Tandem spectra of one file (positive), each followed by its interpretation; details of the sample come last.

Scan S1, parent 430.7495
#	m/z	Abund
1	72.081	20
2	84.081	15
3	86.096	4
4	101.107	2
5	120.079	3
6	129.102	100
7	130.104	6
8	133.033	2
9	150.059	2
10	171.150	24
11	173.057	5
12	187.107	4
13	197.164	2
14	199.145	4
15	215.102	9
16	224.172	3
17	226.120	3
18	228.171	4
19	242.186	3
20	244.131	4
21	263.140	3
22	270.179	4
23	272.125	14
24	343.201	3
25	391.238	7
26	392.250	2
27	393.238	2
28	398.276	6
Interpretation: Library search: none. Formula: undetermined. Small ions: 129.102 C6H13N2O+, 84.081 C5H10N+, 72.081 C4H10N+. RT 3.7 min.

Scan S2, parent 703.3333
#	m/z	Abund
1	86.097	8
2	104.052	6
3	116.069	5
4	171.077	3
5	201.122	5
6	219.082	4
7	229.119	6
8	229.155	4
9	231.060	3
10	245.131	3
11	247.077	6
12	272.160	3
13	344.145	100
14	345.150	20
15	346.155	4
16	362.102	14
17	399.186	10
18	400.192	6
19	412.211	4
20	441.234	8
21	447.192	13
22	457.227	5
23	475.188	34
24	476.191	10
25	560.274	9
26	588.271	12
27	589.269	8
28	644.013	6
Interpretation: Ion C30H51N6O11S+, likely [M+H]+ of C30H50N6O11S; structure open. RT 3.9 min.
Annotated peaks: 86.097 C5H12N+; 104.052 C4H10NS+; 229.119 C11H13N6+; 229.155 C11H21N2O3+; 247.077 C5H15N2O9+; 441.234 C20H33N4O7+; 560.274 C24H42N5O8S+

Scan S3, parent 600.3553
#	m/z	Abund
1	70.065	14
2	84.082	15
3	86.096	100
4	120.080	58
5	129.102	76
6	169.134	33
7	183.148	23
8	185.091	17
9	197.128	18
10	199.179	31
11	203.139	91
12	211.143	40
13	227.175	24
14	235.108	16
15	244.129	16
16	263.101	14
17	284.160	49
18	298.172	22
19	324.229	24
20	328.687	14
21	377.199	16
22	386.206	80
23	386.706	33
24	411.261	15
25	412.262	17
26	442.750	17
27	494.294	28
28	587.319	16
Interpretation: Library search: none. Formula: undetermined. Small ions: 129.102 C6H13N2O+, 120.080 C8H10N+, 86.096 C5H12N+, 70.065 C4H8N+. RT 4.4 min.

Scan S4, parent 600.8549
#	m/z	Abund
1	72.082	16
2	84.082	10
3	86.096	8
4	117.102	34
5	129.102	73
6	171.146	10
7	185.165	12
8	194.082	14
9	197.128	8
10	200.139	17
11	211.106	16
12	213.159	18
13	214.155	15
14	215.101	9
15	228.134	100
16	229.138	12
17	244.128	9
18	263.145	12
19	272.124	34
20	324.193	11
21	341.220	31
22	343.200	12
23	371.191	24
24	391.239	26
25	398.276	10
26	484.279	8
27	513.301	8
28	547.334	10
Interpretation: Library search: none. Formula: undetermined. Small ions: 129.102 C6H13N2O+, 117.102 C5H13N2O+, 86.096 C5H12N+. RT 4.4 min.

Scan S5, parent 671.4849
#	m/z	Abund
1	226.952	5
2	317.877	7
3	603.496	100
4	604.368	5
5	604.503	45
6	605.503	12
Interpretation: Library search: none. Tentative formulas, best first: C39H68NaO7+, score 0.09. RT 12.2 min.

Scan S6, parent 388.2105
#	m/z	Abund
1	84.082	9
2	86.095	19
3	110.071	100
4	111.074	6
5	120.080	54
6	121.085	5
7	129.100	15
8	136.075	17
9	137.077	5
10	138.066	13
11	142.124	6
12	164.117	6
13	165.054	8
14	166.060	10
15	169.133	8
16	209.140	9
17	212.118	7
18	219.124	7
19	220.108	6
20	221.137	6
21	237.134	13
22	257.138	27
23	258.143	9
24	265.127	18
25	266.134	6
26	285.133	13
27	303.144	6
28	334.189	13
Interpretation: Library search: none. Formula: undetermined. Small ions: 169.133 C9H17N2O+, 164.117 C9H14N3+, 138.066 C6H8N3O+, 120.080 C8H10N+, 110.071 C5H8N3+. RT 3.9 min.

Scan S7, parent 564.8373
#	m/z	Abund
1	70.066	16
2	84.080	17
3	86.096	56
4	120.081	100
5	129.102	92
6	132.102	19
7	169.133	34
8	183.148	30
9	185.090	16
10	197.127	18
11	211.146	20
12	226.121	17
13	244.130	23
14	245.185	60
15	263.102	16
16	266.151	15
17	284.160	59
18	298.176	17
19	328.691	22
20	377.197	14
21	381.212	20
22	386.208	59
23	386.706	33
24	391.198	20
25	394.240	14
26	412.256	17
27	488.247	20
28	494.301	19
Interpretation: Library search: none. Formula: undetermined. Small ions: 169.133 C9H17N2O+, 132.102 C6H14NO2+, 129.102 C6H13N2O+, 120.081 C8H10N+, 86.096 C5H12N+, 84.080 C5H10N+, 70.066 C4H8N+. RT 4.4 min.

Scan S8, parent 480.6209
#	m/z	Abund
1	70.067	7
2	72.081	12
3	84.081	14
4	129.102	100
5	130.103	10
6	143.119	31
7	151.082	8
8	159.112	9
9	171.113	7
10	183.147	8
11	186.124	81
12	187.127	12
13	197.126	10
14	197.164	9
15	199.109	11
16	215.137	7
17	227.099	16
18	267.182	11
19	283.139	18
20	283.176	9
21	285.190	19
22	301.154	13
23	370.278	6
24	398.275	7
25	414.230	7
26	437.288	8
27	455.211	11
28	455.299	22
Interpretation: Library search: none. Formula: undetermined. Small ions: 171.113 C8H15N2O2+, 129.102 C6H13N2O+, 84.081 C5H10N+, 72.081 C4H10N+. RT 3.9 min.

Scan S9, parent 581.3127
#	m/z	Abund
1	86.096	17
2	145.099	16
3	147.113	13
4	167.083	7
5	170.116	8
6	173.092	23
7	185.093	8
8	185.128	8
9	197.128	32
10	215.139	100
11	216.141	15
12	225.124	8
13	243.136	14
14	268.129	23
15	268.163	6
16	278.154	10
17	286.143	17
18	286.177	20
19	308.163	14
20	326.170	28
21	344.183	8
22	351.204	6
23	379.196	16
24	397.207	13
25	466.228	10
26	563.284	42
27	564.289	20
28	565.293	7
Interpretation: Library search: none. Formula: undetermined. Small ions: 173.092 C7H13N2O3+, 147.113 C6H15N2O2+, 86.096 C5H12N+. RT 3.6 min.

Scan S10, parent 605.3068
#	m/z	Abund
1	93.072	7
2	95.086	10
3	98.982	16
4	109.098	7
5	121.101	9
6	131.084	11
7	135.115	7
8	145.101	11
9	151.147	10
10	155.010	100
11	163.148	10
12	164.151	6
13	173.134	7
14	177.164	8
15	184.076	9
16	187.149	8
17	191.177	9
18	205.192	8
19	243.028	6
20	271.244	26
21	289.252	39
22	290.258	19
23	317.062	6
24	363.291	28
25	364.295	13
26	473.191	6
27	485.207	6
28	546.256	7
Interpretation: Tentatively the lipid LPI 20:3 (C29H51O12P, [M+H-H2O]+). RT 6.8 min.
Annotated peaks: 95.086 C7H11+; 121.101 C9H13+; 131.084 C10H11+; 145.101 C11H13+; 151.147 C11H19+; 155.010 C3H8O5P+; 163.148 C12H19+; 177.164 C13H21+; 243.028 C13H7O5+; 289.252 C20H33O+; 317.062 C9H18O10P+; 473.191 C22H34O9P+

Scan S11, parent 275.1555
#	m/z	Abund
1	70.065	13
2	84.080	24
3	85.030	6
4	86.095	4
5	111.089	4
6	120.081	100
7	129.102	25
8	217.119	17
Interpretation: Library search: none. Formula: undetermined. Small ions: 129.102 C6H13N2O+, 120.081 C8H10N+, 84.080 C5H10N+, 70.065 C4H8N+. RT 0.9 min.

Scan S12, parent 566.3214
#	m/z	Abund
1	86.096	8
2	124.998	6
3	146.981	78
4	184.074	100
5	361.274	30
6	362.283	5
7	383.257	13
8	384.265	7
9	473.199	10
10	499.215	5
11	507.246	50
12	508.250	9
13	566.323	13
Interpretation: The ion is C28H50NNaO7P+. Class: Glycerophospholipids. RT 6.7 min.
Annotated peaks: 86.096 C5H12N+; 146.981 C2H5NaO4P+; 361.274 C23H37O3+; 362.283 C26H36N+; 383.257 C25H35O3+; 507.246 C25H41NaO7P+ (loss of C3H9N); 566.323 C28H50NNaO7P+ (precursor)

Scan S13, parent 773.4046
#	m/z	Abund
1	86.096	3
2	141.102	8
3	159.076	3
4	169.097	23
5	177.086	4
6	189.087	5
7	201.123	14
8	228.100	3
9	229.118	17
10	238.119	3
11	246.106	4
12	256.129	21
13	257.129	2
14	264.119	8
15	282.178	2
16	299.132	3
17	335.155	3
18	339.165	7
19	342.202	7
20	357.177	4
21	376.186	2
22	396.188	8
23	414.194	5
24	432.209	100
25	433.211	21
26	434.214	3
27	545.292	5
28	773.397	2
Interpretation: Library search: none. Formula: undetermined. Small ions: 169.097 C8H13N2O2+, 141.102 C7H13N2O+. RT 3.5 min.

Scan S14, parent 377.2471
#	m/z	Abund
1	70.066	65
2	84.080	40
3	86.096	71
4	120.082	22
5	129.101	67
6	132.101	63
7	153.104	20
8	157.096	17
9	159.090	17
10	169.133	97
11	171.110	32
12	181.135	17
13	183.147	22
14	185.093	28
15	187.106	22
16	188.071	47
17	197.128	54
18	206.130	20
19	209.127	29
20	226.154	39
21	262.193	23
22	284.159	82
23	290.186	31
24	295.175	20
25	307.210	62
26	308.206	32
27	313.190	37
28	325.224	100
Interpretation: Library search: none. Formula: undetermined. Small ions: 169.133 C9H17N2O+, 86.096 C5H12N+, 84.080 C5H10N+. RT 3.7 min.

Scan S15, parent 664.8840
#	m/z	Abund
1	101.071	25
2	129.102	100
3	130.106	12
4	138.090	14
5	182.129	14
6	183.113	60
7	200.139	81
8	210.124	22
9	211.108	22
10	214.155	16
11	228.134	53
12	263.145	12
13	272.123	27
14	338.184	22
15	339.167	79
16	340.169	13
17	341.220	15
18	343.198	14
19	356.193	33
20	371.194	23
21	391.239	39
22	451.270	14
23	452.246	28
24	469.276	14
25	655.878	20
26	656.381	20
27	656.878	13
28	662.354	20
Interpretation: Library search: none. Formula: undetermined. Small ions: 129.102 C6H13N2O+, 101.071 C4H9N2O+. RT 4.4 min.

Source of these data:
Source given for the study: food metagenome
Instrument: maXis
Study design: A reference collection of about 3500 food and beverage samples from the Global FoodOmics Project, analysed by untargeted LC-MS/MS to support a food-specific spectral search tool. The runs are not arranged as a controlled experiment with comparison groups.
Run details: extract: ethanol; material: food and beverage; method: C18 RP-UHPLC, Bruker maXis Impact Q-TOF, positive mode LC-MS/MS
Project: Global Foodomics dataset 3500
Accession: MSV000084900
